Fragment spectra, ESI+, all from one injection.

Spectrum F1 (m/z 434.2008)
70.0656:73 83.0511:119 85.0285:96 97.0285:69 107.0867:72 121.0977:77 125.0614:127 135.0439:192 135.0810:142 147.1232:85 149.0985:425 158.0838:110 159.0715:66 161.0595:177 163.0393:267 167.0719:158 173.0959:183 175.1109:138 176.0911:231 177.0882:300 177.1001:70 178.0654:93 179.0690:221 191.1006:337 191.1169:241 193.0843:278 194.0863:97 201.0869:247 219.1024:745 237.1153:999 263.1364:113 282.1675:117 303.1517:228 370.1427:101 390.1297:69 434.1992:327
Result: Best ion formula, uncertain: C19H32NO10+. (p = 0.59). Retention time: 7.8 min.
Peak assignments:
  m/z 85.0285 C4H5O2+
  m/z 97.0285 C5H5O2+
  m/z 107.0867 C8H11+
  m/z 135.0439 C8H7O2+
  m/z 135.0810 C9H11O+
  m/z 161.0595 C10H9O2+
  m/z 163.0393 C9H7O3+
  m/z 173.0959 C12H13O+
  m/z 175.1109 C12H15O+
  m/z 176.0911 C7H14NO4+
  m/z 178.0654 C13H8N+
  m/z 219.1024 C13H15O3+
  m/z 237.1153 C16H15NO+•
  m/z 434.1992 C19H32NO10+ (precursor)

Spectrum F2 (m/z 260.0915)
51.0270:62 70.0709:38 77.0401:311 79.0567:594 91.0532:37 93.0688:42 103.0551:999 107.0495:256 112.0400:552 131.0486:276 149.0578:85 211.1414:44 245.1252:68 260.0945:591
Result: Mass differences fit C5H7NO3 to 131.0486. Low-mass fragments fit 112.0400 C5H6NO2+, 103.0551 C8H7+. No confident formula. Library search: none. Retention time: 7.8 min.

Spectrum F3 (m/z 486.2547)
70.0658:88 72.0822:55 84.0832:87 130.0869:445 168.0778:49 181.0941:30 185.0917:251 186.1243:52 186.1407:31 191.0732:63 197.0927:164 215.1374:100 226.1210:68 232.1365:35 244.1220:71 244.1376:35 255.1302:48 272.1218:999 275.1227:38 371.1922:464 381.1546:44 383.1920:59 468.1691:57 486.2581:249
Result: Best ion formula, uncertain: C21H36N5O8+. This ion alone may not settle the call. (p = 0.78). Retention time: 7.8 min.
Peak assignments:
  m/z 70.0658 C4H8N+
  m/z 130.0869 C6H12NO2+
  m/z 168.0778 C7H10N3O2+
  m/z 185.0917 C8H13N2O3+
  m/z 186.1243 C8H16N3O2+
  m/z 197.0927 C9H13N2O3+
  m/z 255.1302 C7H19N4O6+
  m/z 272.1218 C6H18N5O7+
  m/z 371.1922 C16H27N4O6+
  m/z 383.1920 C17H27N4O6+
  m/z 486.2581 C21H36N5O8+ (precursor)

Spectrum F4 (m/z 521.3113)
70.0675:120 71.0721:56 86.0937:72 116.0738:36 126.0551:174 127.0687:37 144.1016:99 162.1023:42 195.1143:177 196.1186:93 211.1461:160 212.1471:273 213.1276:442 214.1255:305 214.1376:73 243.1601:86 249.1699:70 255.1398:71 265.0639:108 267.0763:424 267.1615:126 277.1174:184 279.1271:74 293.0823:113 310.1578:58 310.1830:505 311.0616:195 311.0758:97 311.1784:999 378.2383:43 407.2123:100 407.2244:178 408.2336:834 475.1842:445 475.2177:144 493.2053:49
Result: Best ion formula, uncertain: C26H42N5O6+. The selected precursor is its M+1 isotope peak. (p = 0.72). Retention time: 7.8 min.

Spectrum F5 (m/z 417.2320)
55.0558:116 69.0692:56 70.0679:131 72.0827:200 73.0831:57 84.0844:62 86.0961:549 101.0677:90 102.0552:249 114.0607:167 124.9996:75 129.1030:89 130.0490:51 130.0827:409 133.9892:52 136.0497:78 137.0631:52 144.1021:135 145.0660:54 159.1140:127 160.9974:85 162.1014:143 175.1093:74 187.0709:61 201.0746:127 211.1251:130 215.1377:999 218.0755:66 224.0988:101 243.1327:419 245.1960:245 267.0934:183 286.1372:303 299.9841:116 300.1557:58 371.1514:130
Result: Low-mass fragments fit 129.1030 C6H13N2O+, 102.0552 C4H8NO2+, 86.0961 C5H12N+, 69.0692 C5H9+. Possible markers: 86.0961 (leucine or isoleucine immonium). No confident formula. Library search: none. Retention time: 7.8 min.

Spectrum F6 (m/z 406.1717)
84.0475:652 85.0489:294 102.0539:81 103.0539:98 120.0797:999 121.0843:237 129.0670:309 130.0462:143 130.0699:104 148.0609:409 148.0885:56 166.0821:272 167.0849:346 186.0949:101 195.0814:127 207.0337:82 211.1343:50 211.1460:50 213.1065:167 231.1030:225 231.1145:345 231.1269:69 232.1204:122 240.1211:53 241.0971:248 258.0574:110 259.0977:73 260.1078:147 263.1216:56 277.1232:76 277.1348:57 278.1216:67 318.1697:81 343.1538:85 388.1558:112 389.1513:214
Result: Best ion formula, uncertain: C18H24N5O6+. Retention time: 7.8 min.

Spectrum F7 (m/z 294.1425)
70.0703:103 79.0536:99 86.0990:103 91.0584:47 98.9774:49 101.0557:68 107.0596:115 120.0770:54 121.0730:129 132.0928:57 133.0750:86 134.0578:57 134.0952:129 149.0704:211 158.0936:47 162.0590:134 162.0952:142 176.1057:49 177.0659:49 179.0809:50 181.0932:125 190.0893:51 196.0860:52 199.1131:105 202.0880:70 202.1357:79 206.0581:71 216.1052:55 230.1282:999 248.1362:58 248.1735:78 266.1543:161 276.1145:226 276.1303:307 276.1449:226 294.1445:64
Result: Best ion formula, uncertain: C12H21N3NaO4+. This ion alone may not settle the call. Retention time: 7.8 min.

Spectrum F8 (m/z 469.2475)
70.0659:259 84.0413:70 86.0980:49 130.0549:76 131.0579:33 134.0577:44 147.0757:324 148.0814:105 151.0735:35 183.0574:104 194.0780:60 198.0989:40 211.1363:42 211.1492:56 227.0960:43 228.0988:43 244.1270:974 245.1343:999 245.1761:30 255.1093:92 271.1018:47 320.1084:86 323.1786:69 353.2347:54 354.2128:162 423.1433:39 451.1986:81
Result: Ion C21H34N5O7+, likely [M+H]+ of C21H33N5O7; structure open. Class: Polypeptides. The selected precursor is its M+1 isotope peak. (p = 0.89). Retention time: 7.8 min.

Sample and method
Source given for the study: vinegar
Mass spectrometer: Agilent 5977B,  TripleTOF5600
Material: commercial vinegar
Dataset: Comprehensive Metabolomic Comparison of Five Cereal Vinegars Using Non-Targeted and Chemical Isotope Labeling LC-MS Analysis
Tags: GC-MS, LC-MS
